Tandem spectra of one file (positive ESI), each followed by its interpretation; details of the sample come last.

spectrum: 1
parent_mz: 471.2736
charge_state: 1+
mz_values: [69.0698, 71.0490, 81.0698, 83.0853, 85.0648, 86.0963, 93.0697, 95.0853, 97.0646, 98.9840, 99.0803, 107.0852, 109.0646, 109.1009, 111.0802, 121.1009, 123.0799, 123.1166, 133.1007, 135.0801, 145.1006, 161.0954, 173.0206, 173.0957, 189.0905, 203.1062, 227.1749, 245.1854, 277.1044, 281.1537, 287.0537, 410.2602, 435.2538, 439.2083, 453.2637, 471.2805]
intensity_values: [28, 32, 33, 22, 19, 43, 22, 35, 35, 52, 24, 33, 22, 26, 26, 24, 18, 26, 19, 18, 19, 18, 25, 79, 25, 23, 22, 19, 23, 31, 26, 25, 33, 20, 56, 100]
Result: Precursor loses H2O to 453.2637, 2 H2O to 435.2538. Small ions: 145.1006 C11H13+, 135.0801 C9H11O+, 133.1007 C10H13+, 123.1166 C9H15+, 123.0799 C8H11O+, 111.0802 C7H11O+, 109.1009 C8H13+, 109.0646 C7H9O+, 107.0852 C8H11+, 99.0803 C6H11O+, 97.0646 C6H9O+, 95.0853 C7H11+, 93.0697 C7H9+, 86.0963 C5H12N+, 85.0648 C5H9O+, 83.0853 C6H11+, 81.0698 C6H9+, 71.0490 C4H7O+, 69.0698 C5H9+. Commonly read as 86.0963 (leucine or isoleucine immonium), though other structures fit. Retention time: 293 s.

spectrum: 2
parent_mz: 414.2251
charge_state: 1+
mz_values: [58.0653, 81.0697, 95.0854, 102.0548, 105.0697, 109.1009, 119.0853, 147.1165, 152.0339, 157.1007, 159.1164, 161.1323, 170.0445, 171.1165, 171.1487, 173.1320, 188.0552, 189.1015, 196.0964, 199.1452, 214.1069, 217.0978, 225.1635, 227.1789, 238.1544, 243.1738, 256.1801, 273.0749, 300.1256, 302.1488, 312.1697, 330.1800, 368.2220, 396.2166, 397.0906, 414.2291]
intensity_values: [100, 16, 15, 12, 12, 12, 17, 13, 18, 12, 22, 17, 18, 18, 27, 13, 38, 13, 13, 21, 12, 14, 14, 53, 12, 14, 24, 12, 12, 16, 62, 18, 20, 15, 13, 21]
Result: Ion C24H32NO5+, likely [M+H]+ of C24H31NO5; structure open. Retention time: 287 s.
Assigned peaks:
58.0653 = C3H8N+
81.0697 = C6H9+
95.0854 = C7H11+
102.0548 = C4H8NO2+
105.0697 = C8H9+
109.1009 = C8H13+
119.0853 = C9H11+
147.1165 = C11H15+
152.0339 = C7H6NO3+
157.1007 = C12H13+
159.1164 = C12H15+
161.1323 = C12H17+
170.0445 = C7H8NO4+
171.1165 = C13H15+
173.1320 = C13H17+
188.0552 = C7H10NO5+
196.0964 = C10H14NO3+
214.1069 = C10H16NO4+
225.1635 = C17H21+
227.1789 = C17H23+
243.1738 = C17H23O+
273.0749 = C15H13O5+
368.2220 = C23H30NO3+ (loss of CH2O2)
396.2166 = C24H30NO4+ (loss of H2O)
414.2291 = C24H32NO5+ precursor

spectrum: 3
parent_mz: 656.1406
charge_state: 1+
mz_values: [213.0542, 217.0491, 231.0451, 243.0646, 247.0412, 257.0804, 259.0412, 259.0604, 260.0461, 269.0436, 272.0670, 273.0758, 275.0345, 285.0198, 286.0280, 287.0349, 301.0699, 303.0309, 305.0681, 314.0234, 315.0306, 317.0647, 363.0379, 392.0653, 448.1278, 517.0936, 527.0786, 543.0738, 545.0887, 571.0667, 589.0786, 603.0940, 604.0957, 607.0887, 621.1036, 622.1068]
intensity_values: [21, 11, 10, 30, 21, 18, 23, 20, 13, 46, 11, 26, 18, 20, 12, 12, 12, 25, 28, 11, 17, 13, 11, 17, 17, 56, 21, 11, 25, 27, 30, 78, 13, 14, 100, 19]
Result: Best ion formula, uncertain: C31H30NO13S+. Retention time: 290 s.
Assigned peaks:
213.0542 = C13H9O3+
217.0491 = C12H9O4+
243.0646 = C14H11O4+
247.0412 = C13H11O3S+
257.0804 = C15H13O4+
259.0412 = C14H11O3S+
259.0604 = C14H11O5+
269.0436 = C15H9O5+
272.0670 = C15H12O5+•
273.0758 = C15H13O5+
301.0699 = C16H13O6+
305.0681 = C12H17O7S+
317.0647 = C16H13O7+
363.0379 = C13H15O10S+
517.0936 = C28H21O8S+
527.0786 = C29H19O8S+
543.0738 = C29H19O9S+
545.0887 = C29H21O9S+
571.0667 = C30H19O10S+ (loss of CH11NO3)
589.0786 = C30H21O11S+ (loss of CH9NO2)
603.0940 = C31H23O11S+ (loss of 2 H2O + NH3)
607.0887 = C30H23O12S+ (loss of CH7NO)
621.1036 = C31H25O12S+ (loss of H2O + NH3)

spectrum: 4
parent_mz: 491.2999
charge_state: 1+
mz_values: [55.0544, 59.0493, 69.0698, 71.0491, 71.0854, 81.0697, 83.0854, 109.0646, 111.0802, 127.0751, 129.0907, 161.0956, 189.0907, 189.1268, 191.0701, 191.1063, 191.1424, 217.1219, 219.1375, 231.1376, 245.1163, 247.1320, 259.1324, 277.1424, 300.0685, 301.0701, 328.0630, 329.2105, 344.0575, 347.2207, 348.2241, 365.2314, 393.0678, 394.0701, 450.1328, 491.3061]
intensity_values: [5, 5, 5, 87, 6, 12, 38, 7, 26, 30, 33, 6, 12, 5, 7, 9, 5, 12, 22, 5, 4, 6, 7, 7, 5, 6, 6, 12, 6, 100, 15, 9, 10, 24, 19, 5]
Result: Best ion formula, uncertain: C28H43O7+. Retention time: 286 s.
Assigned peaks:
55.0544 = C4H7+
59.0493 = C3H7O+
69.0698 = C5H9+
71.0491 = C4H7O+
71.0854 = C5H11+
81.0697 = C6H9+
83.0854 = C6H11+
109.0646 = C7H9O+
111.0802 = C7H11O+
127.0751 = C7H11O2+
129.0907 = C7H13O2+
161.0956 = C11H13O+
189.0907 = C12H13O2+
189.1268 = C13H17O+
191.0701 = C11H11O3+
191.1063 = C12H15O2+
191.1424 = C13H19O+
217.1219 = C14H17O2+
219.1375 = C14H19O2+
231.1376 = C15H19O2+
245.1163 = C15H17O3+
247.1320 = C15H19O3+
259.1324 = C16H19O3+
277.1424 = C16H21O4+
329.2105 = C21H29O3+
347.2207 = C21H31O4+
365.2314 = C21H33O5+

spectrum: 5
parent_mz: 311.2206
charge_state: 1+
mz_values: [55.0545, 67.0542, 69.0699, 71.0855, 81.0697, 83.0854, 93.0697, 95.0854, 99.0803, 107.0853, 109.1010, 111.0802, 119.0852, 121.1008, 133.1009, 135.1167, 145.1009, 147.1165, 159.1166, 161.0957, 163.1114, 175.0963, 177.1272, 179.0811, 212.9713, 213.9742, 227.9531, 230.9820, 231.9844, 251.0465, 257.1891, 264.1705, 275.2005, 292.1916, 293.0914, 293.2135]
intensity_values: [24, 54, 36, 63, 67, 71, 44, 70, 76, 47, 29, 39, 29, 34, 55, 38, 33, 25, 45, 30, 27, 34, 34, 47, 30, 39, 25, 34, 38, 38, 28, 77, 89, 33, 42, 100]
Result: Composition C18H31O4+; not identified further. Retention time: 288 s.
Assigned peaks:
55.0545 = C4H7+
67.0542 = C5H7+
69.0699 = C5H9+
71.0855 = C5H11+
81.0697 = C6H9+
83.0854 = C6H11+
93.0697 = C7H9+
95.0854 = C7H11+
99.0803 = C6H11O+
107.0853 = C8H11+
109.1010 = C8H13+
111.0802 = C7H11O+
119.0852 = C9H11+
133.1009 = C10H13+
135.1167 = C10H15+
145.1009 = C11H13+
147.1165 = C11H15+
159.1166 = C12H15+
161.0957 = C11H13O+
163.1114 = C11H15O+
175.0963 = C8H15O4+
177.1272 = C12H17O+
257.1891 = C18H25O+ (loss of 3 H2O)
264.1705 = C16H24O3+•
275.2005 = C18H27O2+ (loss of 2 H2O)

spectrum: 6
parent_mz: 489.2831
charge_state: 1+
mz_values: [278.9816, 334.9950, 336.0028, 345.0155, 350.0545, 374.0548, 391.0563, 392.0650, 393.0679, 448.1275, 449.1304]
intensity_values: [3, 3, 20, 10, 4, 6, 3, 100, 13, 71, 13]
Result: Composition C28H41O7+; not identified further. A better scan would help confirm this. Some main peaks are unassigned, so the spectrum may be mixed. Retention time: 291 s.

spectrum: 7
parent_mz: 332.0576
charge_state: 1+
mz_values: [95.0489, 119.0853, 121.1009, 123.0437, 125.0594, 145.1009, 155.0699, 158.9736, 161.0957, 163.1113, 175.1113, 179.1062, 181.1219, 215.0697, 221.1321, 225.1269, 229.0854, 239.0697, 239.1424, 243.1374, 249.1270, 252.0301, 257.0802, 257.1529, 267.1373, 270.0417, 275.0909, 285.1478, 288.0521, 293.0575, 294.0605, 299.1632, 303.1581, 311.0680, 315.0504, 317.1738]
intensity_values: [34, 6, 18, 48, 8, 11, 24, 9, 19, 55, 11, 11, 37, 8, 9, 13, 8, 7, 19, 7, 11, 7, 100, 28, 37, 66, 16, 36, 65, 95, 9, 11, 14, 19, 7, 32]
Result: Small ions: 125.0594 C7H9O2+, 123.0437 C7H7O2+, 119.0853 C9H11+, 95.0489 C6H7O+. Retention time: 289 s.

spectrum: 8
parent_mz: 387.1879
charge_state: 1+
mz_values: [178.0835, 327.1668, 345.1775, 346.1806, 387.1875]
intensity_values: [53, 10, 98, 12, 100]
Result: Precursor loses C2H2O to 345.1775, C2H4O2 to 327.1668. Retention time: 286 s.

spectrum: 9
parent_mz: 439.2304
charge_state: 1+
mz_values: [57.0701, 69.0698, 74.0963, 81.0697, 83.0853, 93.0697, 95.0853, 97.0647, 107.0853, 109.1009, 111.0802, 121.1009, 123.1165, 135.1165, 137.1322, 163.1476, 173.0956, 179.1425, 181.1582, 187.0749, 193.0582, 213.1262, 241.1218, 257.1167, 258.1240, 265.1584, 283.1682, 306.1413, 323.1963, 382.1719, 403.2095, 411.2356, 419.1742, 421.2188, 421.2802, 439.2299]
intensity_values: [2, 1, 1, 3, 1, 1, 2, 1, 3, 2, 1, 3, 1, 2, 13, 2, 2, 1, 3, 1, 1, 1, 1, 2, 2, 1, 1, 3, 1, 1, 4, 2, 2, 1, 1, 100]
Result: Precursor loses H2O to 421.2188, CO to 411.2356, 2 H2O to 403.2095. Small ions: 163.1476 C12H19+, 137.1322 C10H17+, 135.1165 C10H15+, 123.1165 C9H15+, 111.0802 C7H11O+, 109.1009 C8H13+, 107.0853 C8H11+, 97.0647 C6H9O+, 95.0853 C7H11+, 93.0697 C7H9+, 83.0853 C6H11+, 81.0697 C6H9+, 74.0963 C4H12N+, 69.0698 C5H9+, 57.0701 C4H9+. Retention time: 288 s.

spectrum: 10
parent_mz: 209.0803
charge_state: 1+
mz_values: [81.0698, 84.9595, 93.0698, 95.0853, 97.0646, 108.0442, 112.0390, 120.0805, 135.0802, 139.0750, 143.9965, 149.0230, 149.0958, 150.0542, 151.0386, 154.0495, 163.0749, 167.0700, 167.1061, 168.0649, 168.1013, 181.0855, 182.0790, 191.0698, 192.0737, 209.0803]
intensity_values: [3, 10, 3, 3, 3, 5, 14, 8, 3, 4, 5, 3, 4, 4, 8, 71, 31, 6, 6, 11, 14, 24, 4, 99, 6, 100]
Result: Ion C11H13O4+, likely [M+H]+ of C11H12O4; structure open. Retention time: 288 s.
Assigned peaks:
139.0750 = C8H11O2+ (loss of C3H2O2)
151.0386 = C8H7O3+ (loss of C3H6O)
163.0749 = C10H11O2+ (loss of CH2O2)
167.0700 = C9H11O3+ (loss of C2H2O)
181.0855 = C10H13O3+ (loss of CO)
191.0698 = C11H11O3+ (loss of H2O)
209.0803 = C11H13O4+ precursor
Structure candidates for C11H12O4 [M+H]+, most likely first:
6-Methoxymellein, COc1cc(O)c2c(c1)CC(C)OC2=O (0.06)
Monaschromone, Cc1c(O)cc2c(c1O)C(=O)OC(C)C2 (0.04)
2,4-dihydroxy-3-methyl-6-(2-oxopropyl)benzaldehyde, CC(=O)Cc1cc(O)c(C)c(O)c1C=O (0.03)
other (0.87)

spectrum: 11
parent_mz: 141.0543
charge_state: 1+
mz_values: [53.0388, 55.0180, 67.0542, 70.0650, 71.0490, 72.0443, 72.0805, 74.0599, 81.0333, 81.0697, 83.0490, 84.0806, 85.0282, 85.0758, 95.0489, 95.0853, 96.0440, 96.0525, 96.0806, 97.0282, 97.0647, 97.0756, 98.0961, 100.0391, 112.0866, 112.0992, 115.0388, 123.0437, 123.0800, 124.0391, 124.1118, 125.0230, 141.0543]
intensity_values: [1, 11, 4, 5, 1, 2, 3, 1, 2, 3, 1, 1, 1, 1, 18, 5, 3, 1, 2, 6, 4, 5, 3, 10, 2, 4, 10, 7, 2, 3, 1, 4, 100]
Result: Precursor loses H2O to 123.0437, CO2 to 97.0647, CH2O2 to 95.0489, C2H2O3 to 67.0542. Small ions: 125.0230 C6H5O3+, 123.0437 C7H7O2+, 115.0388 C5H7O3+, 100.0391 C4H6NO2+, 97.0647 C6H9O+, 97.0282 C5H5O2+, 96.0440 C5H6NO+, 95.0489 C6H7O+, 83.0490 C5H7O+, 81.0697 C6H9+, 81.0333 C5H5O+, 72.0443 C3H6NO+, 71.0490 C4H7O+, 67.0542 C5H7+, 55.0180 C3H3O+, 53.0388 C4H5+. Retention time: 294 s.

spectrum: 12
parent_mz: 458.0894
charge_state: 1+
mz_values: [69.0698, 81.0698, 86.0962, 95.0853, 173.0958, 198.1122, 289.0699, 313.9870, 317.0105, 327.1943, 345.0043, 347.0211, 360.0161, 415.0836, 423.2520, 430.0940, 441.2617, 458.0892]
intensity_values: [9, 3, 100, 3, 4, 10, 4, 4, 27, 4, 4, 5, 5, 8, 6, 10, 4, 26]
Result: Candidate ion formulas, none certain: C22H20NO8S+ (82% of fragment height). Assuming C22H20NO8S+: assigned ions: 430.0940 C21H20NO7S+, 415.0836 C21H19O7S+, 360.0161 C16H10NO7S+, 347.0211 C16H11O7S+, 345.0043 C16H9O7S+, 317.0105 C15H9O6S+, 69.0698 C5H9+. Retention time: 293 s.

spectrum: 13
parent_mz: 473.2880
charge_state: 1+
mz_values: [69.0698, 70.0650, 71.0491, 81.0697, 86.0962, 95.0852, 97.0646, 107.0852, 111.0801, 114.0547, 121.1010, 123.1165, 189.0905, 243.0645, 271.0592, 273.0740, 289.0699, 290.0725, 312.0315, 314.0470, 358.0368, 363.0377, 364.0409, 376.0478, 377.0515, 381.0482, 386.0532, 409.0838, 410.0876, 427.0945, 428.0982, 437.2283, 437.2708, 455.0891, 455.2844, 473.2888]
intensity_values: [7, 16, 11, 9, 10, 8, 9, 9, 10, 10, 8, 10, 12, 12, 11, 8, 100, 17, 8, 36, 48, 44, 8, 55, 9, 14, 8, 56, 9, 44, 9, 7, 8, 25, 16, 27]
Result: Small ions: 123.1165 C9H15+, 114.0547 C5H8NO2+, 111.0801 C7H11O+, 107.0852 C8H11+, 97.0646 C6H9O+, 95.0852 C7H11+, 86.0962 C5H12N+, 81.0697 C6H9+, 71.0491 C4H7O+, 70.0650 C4H8N+, 69.0698 C5H9+. Commonly read as 70.0650 (proline immonium), though other structures fit. Retention time: 291 s.

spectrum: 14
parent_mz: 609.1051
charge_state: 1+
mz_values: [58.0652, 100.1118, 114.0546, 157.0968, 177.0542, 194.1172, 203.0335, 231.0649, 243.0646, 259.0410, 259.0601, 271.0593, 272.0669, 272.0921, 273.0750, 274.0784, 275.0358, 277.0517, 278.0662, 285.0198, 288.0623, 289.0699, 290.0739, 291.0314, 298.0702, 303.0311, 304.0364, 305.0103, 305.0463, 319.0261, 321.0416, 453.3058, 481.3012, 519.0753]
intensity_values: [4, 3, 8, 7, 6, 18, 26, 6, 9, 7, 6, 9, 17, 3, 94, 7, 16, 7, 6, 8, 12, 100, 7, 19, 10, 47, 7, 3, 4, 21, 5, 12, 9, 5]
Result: Ion C30H25O12S+, likely [M+H]+ of C30H24O12S; structure open. Retention time: 292 s.
Assigned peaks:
177.0542 = C10H9O3+
203.0335 = C11H7O4+
231.0649 = C13H11O4+
243.0646 = C14H11O4+
259.0410 = C14H11O3S+
259.0601 = C14H11O5+
271.0593 = C15H11O5+
272.0669 = C15H12O5+•
273.0750 = C15H13O5+
275.0358 = C14H11O4S+
277.0517 = C14H13O4S+
288.0623 = C15H12O6+•
289.0699 = C15H13O6+
291.0314 = C14H11O5S+
303.0311 = C15H11O5S+
319.0261 = C15H11O6S+
321.0416 = C15H13O6S+

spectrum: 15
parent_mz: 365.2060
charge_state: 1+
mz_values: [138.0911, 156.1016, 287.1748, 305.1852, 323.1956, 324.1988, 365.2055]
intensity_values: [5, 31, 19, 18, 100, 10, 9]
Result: Best ion formula, uncertain: C19H29N2O5+. Retention time: 286 s.
Assigned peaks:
138.0911 = C8H12NO+
156.1016 = C8H14NO2+
287.1748 = C17H23N2O2+ (loss of C2H6O3)
305.1852 = C17H25N2O3+ (loss of C2H4O2)
323.1956 = C17H27N2O4+ (loss of C2H2O)
365.2055 = C19H29N2O5+ precursor

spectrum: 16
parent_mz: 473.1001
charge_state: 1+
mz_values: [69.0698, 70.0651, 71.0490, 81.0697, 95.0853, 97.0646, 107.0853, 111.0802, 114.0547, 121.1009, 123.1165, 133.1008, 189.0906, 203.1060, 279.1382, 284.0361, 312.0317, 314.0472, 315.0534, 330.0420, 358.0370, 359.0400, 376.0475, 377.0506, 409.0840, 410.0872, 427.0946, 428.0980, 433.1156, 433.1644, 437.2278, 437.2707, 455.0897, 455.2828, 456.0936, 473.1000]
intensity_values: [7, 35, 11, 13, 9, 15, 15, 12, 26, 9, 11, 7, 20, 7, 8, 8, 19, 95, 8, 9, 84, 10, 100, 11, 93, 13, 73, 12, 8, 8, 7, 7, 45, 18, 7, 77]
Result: Ion C22H21N2O8S+, likely [M+H]+ of C22H20N2O8S; structure open. Retention time: 288 s.
Assigned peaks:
69.0698 = C5H9+
70.0651 = C4H8N+
71.0490 = C4H7O+
81.0697 = C6H9+
95.0853 = C7H11+
97.0646 = C6H9O+
107.0853 = C8H11+
111.0802 = C7H11O+
114.0547 = C5H8NO2+
133.1008 = C10H13+
189.0906 = C12H13O2+
203.1060 = C13H15O2+
279.1382 = C19H19O2+
284.0361 = C15H10NO3S+
312.0317 = C16H10NO4S+
314.0472 = C16H12NO4S+
330.0420 = C16H12NO5S+
358.0370 = C17H12NO6S+
376.0475 = C17H14NO7S+ (loss of C5H7NO)
409.0840 = C21H17N2O5S+ (loss of CH2O2 + H2O)
427.0946 = C21H19N2O6S+ (loss of CH2O2)
455.0897 = C22H19N2O7S+ (loss of H2O)
473.1000 = C22H21N2O8S+ precursor

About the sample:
Source: Alternaria
Acquired on: Q Exactive
Extract: ethyl acetate
Method: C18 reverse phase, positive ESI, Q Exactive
Material: fungal culture extract
Time: 3 weeks
Project: Chemical and Genetic Fungal Diversity
Tags: LCMS, ALTERNARIA
